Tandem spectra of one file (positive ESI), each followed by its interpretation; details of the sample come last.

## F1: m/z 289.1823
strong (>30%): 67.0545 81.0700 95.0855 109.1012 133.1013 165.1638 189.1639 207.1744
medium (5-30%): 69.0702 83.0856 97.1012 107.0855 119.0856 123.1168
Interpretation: By mass alone: 165.1638 C12H21+, 123.1168 C9H15+, 109.1012 C8H13+, 97.1012 C7H13+, 95.0855 C7H11+, 83.0856 C6H11+, 81.0700 C6H9+, 69.0702 C5H9+, 67.0545 C5H7+. Ranked ion formulas (unconfirmed): C15H29O3S+ 0.33. Retention time: 286 s.

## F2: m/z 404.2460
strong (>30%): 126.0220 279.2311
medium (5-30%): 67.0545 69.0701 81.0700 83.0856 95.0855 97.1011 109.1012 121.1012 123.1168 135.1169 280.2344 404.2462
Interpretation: Tentatively the lipid FA 18:2;O amide of taurine (C20H37NO5S, [M+H]+). (p = 0.68). Retention time: 298 s.
Fragment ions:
67.0545 C5H7+
69.0701 C5H9+
81.0700 C6H9+
83.0856 C6H11+
95.0855 C7H11+
97.1011 C7H13+
109.1012 C8H13+
121.1012 C9H13+
123.1168 C9H15+
126.0220 C2H8NO3S+
135.1169 C10H15+
279.2311 C18H31O2+
404.2462 precursor

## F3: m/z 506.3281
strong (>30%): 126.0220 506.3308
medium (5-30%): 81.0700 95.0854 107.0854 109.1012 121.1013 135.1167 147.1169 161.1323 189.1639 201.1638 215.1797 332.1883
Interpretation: Tentatively 3alpha,7alpha-dihydroxy-5beta-cholestan-26-oyl taurine, CC(CCCC(C)C1CCC2C3C(O)CC4CC(O)CCC4(C)C3CCC12C)C(=O)NCCS(=O)(=O)O or a related isomer (C29H51NO6S, [M+H-2H2O]+). Class: Steroids and steroid derivatives. (p = 0.51). Retention time: 292 s.
Structure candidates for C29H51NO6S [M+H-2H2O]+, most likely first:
3alpha,7alpha-dihydroxy-5beta-cholestan-26-oyl taurine, CC(CCCC(C)C1CCC2C3C(O)CC4CC(O)CCC4(C)C3CCC12C)C(=O)NCCS(=O)(=O)O: 39%
something else: 61%
Fragment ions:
81.0700 C6H9+
95.0854 C7H11+
107.0854 C8H11+
109.1012 C8H13+
121.1013 C9H13+
126.0220 C2H8NO3S+
135.1167 C10H15+
147.1169 C11H15+
161.1323 C12H17+
189.1639 C14H21+
201.1638 C15H21+
215.1797 C16H23+
332.1883 C16H30NO4S+
506.3308 precursor

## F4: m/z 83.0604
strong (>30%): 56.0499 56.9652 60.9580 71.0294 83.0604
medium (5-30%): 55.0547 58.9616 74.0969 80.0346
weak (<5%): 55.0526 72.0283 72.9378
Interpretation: Composition C4H7N2+; not identified further. This scan alone may not settle the call. Retention time: 287 s.

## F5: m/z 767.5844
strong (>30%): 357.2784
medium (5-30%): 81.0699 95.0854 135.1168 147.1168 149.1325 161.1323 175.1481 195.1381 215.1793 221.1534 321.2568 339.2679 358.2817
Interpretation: Tentatively CC(CCC(=O)OC1CCC2(C)C(CCC3C2CC(O)C2(C)C(C(C)CCC(=O)O)CCC32)C1)C1CCC2C3CCC4CC(O)CCC4(C)C3CC(O)C12C or a related isomer (C48H78O7, [M+H]+). Class: Steroids and steroid derivatives. (p = 0.51). Retention time: 300 s.
Fragment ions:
81.0699 C6H9+
95.0854 C7H11+
135.1168 C10H15+
147.1168 C11H15+
149.1325 C11H17+
161.1323 C12H17+
175.1481 C13H19+
195.1381 C12H19O2+
215.1793 C16H23+
221.1534 C14H21O2+
321.2568 C24H33+
339.2679 C24H35O+
357.2784 C24H37O2+

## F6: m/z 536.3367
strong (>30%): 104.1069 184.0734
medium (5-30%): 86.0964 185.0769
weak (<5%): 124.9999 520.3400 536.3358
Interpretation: Tentatively the lipid LPC 18:2;O (C26H50NO8P, [M+H]+). (p = 0.93). Retention time: 283 s.
Fragment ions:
86.0964 C5H12N+
104.1069 C5H14NO+
124.9999 C2H6O4P+
184.0734 C5H15NO4P+
536.3358 precursor

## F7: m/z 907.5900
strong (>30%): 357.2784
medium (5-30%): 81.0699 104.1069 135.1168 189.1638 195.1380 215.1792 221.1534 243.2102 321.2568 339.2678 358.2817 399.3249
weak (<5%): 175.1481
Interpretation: By mass alone: 135.1168 C10H15+, 104.1069 C5H14NO+, 81.0699 C6H9+. Retention time: 304 s.

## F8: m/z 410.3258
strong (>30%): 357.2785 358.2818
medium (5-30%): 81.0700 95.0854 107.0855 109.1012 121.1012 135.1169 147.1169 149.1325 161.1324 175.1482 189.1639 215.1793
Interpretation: Likely Deoxycholic acid, CC(CCC(=O)O)C1CCC2C3CCC4CC(O)CCC4(C)C3CC(O)C12C or a close isomer (C24H40O4, [M+NH4]+). Class: Steroids and steroid derivatives. (p = 0.85). Retention time: 299 s.
Structure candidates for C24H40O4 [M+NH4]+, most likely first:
Deoxycholic acid, CC(CCC(=O)O)C1CCC2C3CCC4CC(O)CCC4(C)C3CC(O)C12C: 41%
Hyodeoxycholic acid, CC(CCC(=O)O)C1CCC2C3CC(O)C4CC(O)CCC4(C)C3CCC12C: 8%
ChenoDeoxyCholic acid, CC(CCC(=O)O)C1CCC2C3C(O)CC4CC(O)CCC4(C)C3CCC12C: 8%
CC(CCC(=O)O)C1CCC2C3CCC4CC(O)CCC4(C)C3C(O)CC12C: 4%
11beta,12beta-Dihydroxy-5beta-cholan-24-oic Acid, CC(CCC(=O)O)C1CCC2C3CCC4CCCCC4(C)C3C(O)C(O)C12C: 4%
something else: 35%
Fragment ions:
81.0700 C6H9+
95.0854 C7H11+
107.0855 C8H11+
109.1012 C8H13+
121.1012 C9H13+
135.1169 C10H15+
147.1169 C11H15+
149.1325 C11H17+
161.1324 C12H17+
175.1482 C13H19+
189.1639 C14H21+
215.1793 C16H23+
357.2785 C24H37O2+ (2 H2O + NH3 lost)

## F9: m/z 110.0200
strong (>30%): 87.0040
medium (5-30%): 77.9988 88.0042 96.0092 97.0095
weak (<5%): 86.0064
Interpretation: Probably not a sample metabolite as such: magnesium adduct ion, MgC2H4N3O+. This scan alone may not settle the call. (p = 0.89). Retention time: 300 s.

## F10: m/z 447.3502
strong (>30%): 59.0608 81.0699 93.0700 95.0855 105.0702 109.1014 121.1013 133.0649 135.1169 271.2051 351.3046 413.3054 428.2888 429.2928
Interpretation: By mass alone: 135.1169 C10H15+, 121.1013 C9H13+, 109.1014 C8H13+, 105.0702 C8H9+, 95.0855 C7H11+, 93.0700 C7H9+, 81.0699 C6H9+, 59.0608 C2H7N2+. Retention time: 289 s.

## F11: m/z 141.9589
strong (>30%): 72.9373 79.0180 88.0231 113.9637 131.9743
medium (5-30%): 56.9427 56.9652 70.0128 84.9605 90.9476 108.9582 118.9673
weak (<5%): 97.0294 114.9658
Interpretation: Likely inorganic or metal-containing ion. (p = 0.80). Retention time: 285 s.

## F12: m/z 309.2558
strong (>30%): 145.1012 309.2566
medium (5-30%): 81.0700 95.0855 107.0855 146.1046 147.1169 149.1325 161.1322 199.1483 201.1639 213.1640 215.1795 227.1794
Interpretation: Best ion formula, uncertain: C23H33+. Possibly formed in the source. (p = 0.89). Retention time: 290 s.
Fragment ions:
81.0700 C6H9+
95.0855 C7H11+
107.0855 C8H11+
145.1012 C11H13+
147.1169 C11H15+
149.1325 C11H17+
161.1322 C12H17+
199.1483 C15H19+
201.1639 C15H21+
213.1640 C16H21+ (C7H12 lost)
215.1795 C16H23+ (C7H10 lost)
227.1794 C17H23+ (C6H10 lost)
309.2566 precursor

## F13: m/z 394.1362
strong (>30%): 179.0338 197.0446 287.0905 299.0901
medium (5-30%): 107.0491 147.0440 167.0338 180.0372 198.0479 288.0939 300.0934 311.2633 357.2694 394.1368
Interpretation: C23H21O6+; most likely C23H20O6 as [M+H]+. No structure assigned. The selected precursor is its M+1 isotope peak. (p = 0.81). Retention time: 291 s.

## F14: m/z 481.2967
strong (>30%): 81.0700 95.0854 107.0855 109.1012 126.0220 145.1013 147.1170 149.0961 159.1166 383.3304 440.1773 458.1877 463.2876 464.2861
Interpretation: Best ion formula, uncertain: C27H45O5S+. The call may need more than this one scan. (p = 0.54). Retention time: 284 s.
Fragment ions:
81.0700 C6H9+
95.0854 C7H11+
107.0855 C8H11+
109.1012 C8H13+
145.1013 C11H13+
147.1170 C11H15+
149.0961 C10H13O+
159.1166 C12H15+
383.3304 C27H43O+ (H2O4S lost)
463.2876 C27H43O4S+ (H2O lost)

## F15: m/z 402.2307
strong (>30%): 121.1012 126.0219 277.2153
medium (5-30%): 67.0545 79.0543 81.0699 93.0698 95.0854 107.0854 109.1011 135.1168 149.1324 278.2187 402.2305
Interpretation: Tentatively the lipid FA 18:3;O amide of taurine (C20H35NO5S, [M+H]+). (p = 0.62). Retention time: 281 s.
Fragment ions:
67.0545 C5H7+
79.0543 C6H7+
81.0699 C6H9+
93.0698 C7H9+
95.0854 C7H11+
107.0854 C8H11+
109.1011 C8H13+
121.1012 C9H13+
126.0219 C2H8NO3S+
135.1168 C10H15+
149.1324 C11H17+
277.2153 C18H29O2+
402.2305 precursor

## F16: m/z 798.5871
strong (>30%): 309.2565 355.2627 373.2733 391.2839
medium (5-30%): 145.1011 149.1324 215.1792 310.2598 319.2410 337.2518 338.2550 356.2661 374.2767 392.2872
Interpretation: Likely 12-Ketolithocholic acid, CC(CCC(=O)O)C1CCC2C3CCC4CC(O)CCC4(C)C3CC(=O)C12C or a close isomer (C24H38O4, [2M+NH4]+). Class: Steroids and steroid derivatives. This ion alone may not settle the call. (p = 0.78). Retention time: 290 s.
Fragment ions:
145.1011 C11H13+
149.1324 C11H17+
215.1792 C16H23+
309.2565 C23H33+
319.2410 C24H31+
337.2518 C24H33O+
355.2627 C24H35O2+
373.2733 C24H37O3+
391.2839 C24H39O4+

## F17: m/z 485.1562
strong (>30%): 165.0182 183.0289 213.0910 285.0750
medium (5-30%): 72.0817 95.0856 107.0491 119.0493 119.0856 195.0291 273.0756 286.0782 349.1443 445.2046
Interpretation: Likely metal adduct ion. (p = 0.53). Retention time: 293 s.

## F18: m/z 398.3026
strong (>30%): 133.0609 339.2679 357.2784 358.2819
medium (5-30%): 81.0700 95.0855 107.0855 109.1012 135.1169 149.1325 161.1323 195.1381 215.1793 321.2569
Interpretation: Best ion formula, uncertain: C26H40NO2+. (p = 0.65). Retention time: 300 s.
Structure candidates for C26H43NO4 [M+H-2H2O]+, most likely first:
CC(=O)NC1CC2CC(O)CCC2(C)C2CCC3(C)C(C(C)CCC(=O)O)CCC3C12: 10%
CC(=O)NC1CCC2(C)C(C1)CC(O)C1C2CCC2(C)C(C(C)CCC(=O)O)CCC12 (in silico): 7%
something else: 83%
Fragment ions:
81.0700 C6H9+
95.0855 C7H11+
107.0855 C8H11+
109.1012 C8H13+
135.1169 C10H15+
149.1325 C11H17+
161.1323 C12H17+
195.1381 C12H19O2+
215.1793 C16H23+
321.2569 C24H33+ (C2H7NO2 lost)
339.2679 C24H35O+ (C2H5NO lost)
357.2784 C24H37O2+ (C2H3N lost)

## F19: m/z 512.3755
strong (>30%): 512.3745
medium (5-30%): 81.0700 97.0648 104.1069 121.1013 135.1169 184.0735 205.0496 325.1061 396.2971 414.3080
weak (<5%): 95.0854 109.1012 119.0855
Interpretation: By mass alone: 135.1169 C10H15+, 121.1013 C9H13+, 119.0855 C9H11+, 109.1012 C8H13+, 104.1069 C5H14NO+, 95.0854 C7H11+, 81.0700 C6H9+. Possible markers: 104.1069 (choline). Ranked ion formulas (unconfirmed): C32H50NO4+ 0.10. Retention time: 296 s.

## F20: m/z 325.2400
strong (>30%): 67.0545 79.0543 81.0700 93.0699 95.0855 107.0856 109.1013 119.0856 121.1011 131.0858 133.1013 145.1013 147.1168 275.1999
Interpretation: By mass alone: 147.1168 C11H15+, 133.1013 C10H13+, 121.1011 C9H13+, 119.0856 C9H11+, 109.1013 C8H13+, 107.0856 C8H11+, 95.0855 C7H11+, 93.0699 C7H9+, 81.0700 C6H9+, 79.0543 C6H7+, 67.0545 C5H7+. Retention time: 296 s.

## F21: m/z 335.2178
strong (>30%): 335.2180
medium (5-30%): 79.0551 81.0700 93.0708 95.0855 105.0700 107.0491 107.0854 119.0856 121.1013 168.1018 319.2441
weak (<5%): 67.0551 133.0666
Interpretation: C18H32NaO4+; most likely C18H32O4 as [M+Na]+. No structure assigned. This scan alone may not settle the call. (p = 0.81). Retention time: 296 s.
Fragment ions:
67.0551 C5H7+
79.0551 C6H7+
81.0700 C6H9+
93.0708 C7H9+
95.0855 C7H11+
105.0700 C8H9+
107.0491 C7H7O+
107.0854 C8H11+
119.0856 C9H11+
121.1013 C9H13+
335.2180 precursor

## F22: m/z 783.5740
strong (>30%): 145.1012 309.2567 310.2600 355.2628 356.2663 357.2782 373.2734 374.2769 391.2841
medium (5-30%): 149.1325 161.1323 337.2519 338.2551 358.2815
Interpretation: Best ion formula, uncertain: C48H79O8+. (p = 0.59). Retention time: 287 s.
Fragment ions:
145.1012 C11H13+
149.1325 C11H17+
161.1323 C12H17+
309.2567 C23H33+
337.2519 C24H33O+
355.2628 C24H35O2+
357.2782 C24H37O2+
373.2734 C24H37O3+
391.2841 C24H39O4+

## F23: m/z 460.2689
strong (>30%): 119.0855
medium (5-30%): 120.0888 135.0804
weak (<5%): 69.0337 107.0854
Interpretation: By mass alone: 119.0855 C9H11+. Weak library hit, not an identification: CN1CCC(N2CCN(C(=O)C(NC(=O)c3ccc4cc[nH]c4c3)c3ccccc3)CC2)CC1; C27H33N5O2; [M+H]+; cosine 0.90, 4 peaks. Retention time: 294 s.

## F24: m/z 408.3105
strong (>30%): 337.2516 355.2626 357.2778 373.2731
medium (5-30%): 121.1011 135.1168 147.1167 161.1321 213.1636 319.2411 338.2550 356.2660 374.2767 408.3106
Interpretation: Tentatively 7alpha-hydroxy-3-oxo-5beta-cholan-24-oate, CC(CCC(=O)O)C1CCC2C3C(O)CC4CC(=O)CCC4(C)C3CCC12C or a related isomer (C24H38O4, [M+NH4]+). Class: Steroids and steroid derivatives. (p = 0.69). Retention time: 303 s.
Structure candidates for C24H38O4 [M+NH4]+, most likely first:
7alpha-hydroxy-3-oxo-5beta-cholan-24-oate, CC(CCC(=O)O)C1CCC2C3C(O)CC4CC(=O)CCC4(C)C3CCC12C: 42%
12alpha-hydroxy-3-oxo-5beta-cholan-24-oate, CC(CCC(=O)O)C1CCC2C3CCC4CC(=O)CCC4(C)C3CC(O)C12C: 24%
3beta-Hydroxy-11-oxo-5beta-cholan-24-oic Acid, CC(CCC(=O)O)C1CCC2C3CCC4CC(O)CCC4(C)C3C(=O)CC12C: 6%
CC(CCC(=O)O)C1CCC2C3CC(=O)C4CC(O)CCC4(C)C3CCC12C: 5%
something else: 23%
Fragment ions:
121.1011 C9H13+
135.1168 C10H15+
147.1167 C11H15+
161.1321 C12H17+
213.1636 C16H21+
319.2411 C24H31+ (H11NO4 lost)
337.2516 C24H33O+ (H9NO3 lost)
355.2626 C24H35O2+ (2 H2O + NH3 lost)
373.2731 C24H37O3+ (H2O + NH3 lost)
408.3106 precursor

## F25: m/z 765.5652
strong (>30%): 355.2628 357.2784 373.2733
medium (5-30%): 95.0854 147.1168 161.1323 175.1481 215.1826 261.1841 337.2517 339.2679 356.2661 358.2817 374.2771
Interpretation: Tentatively CC(CCC(=O)OC1CCC2(C)C(C1)CC(O)C1C2CCC2(C)C(C(C)CCC(=O)O)CCC12)C1CCC2C3C(=O)CC4CC(O)CCC4(C)C3CCC12C or a related isomer (C48H76O7, [M+H]+). Class: Steroids and steroid derivatives. This scan alone may not settle the call. (p = 0.51). Retention time: 286 s.
Structure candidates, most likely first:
CC(CCC(=O)OC1CCC2(C)C(C1)CC(O)C1C2CCC2(C)C(C(C)CCC(=O)O)CCC12)C1CCC2C3C(=O)CC4CC(O)CCC4(C)C3CCC12C as [M+H]+: 22%
CC(CCC(=O)O)C1CCC2C3C(O)CC4CC(OC(=O)CCC(C)C5CCC6C7C(O)CC8CC(O)CCC8(C)C7CC(O)C56C)CCC4(C)C3CCC12C as [M+H-H2O]+: 7%
CC(CCC(=O)OC1CCC2(C)C(CCC3C2CC(O)C2(C)C(C(C)CCC(=O)O)CCC32)C1)C1CCC2C3CCC4CC(O)CCC4(C)C3CC(=O)C12C as [M+H]+: 4%
something else: 67%
Fragment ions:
95.0854 C7H11+
147.1168 C11H15+
161.1323 C12H17+
175.1481 C13H19+
261.1841 C17H25O2+
337.2517 C24H33O+
339.2679 C24H35O+
355.2628 C24H35O2+
357.2784 C24H37O2+
373.2733 C24H37O3+

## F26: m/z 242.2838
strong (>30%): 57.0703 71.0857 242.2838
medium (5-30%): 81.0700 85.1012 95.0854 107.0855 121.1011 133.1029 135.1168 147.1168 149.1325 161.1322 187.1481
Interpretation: Composition C16H36N+; not identified further. Retention time: 304 s.

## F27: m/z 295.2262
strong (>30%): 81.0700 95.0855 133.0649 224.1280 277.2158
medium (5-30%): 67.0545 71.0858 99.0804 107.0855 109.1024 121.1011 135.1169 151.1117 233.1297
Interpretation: C18H31O3+; most likely C18H30O3 as [M+H]+. No structure assigned. (p = 0.88). Retention time: 289 s.
Fragment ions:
67.0545 C5H7+
71.0858 C5H11+
81.0700 C6H9+
95.0855 C7H11+
99.0804 C6H11O+
107.0855 C8H11+
121.1011 C9H13+
133.0649 C9H9O+
135.1169 C10H15+
151.1117 C10H15O+
277.2158 C18H29O2+ (H2O lost)

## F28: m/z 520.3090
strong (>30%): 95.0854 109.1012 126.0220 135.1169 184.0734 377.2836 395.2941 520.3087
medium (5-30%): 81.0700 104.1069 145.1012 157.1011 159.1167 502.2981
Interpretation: Precursor loses H2O to 502.2981. Ranked ion formulas (unconfirmed): C29H46NO5S+ 0.77. Assuming C29H46NO5S+: assigned ions: 502.2981 C29H44NO4S+, 395.2941 C27H39O2+, 377.2836 C27H37O+, 159.1167 C12H15+, 157.1011 C12H13+, 145.1012 C11H13+, 135.1169 C10H15+, 126.0220 C2H8NO3S+, 109.1012 C8H13+, 104.1069 C5H14NO+, 95.0854 C7H11+, 81.0700 C6H9+. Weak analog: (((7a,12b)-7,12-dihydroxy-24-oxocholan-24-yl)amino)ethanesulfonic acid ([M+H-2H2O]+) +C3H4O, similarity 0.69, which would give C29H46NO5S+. Retention time: 297 s.

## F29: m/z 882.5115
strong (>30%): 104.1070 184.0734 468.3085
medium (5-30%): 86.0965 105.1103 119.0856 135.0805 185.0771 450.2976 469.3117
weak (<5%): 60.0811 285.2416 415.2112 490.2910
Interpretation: By mass alone: 119.0856 C9H11+, 104.1070 C5H14NO+, 86.0965 C5H12N+. Possible markers: 104.1070 (choline). Retention time: 296 s.

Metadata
Organism: Mus musculus
Acquired on: Q-Exactive
Study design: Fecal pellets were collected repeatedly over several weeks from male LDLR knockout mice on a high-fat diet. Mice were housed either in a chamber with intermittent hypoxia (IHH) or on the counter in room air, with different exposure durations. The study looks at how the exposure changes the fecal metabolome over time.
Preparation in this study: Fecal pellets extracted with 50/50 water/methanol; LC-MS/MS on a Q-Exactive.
Latitude and longitude as deposited: 32.84 N, 117.26 W
Cage: 9
Treatment: intermittent hypoxia (IHH)
Genotype: LDLR knockout
Time: collection 8
Setting: In chamber
Dose: 4 weeks
Medium: high-fat diet
Extract: 50/50 water/methanol
Material: feces
Title: Mouse Fecal Metabolites
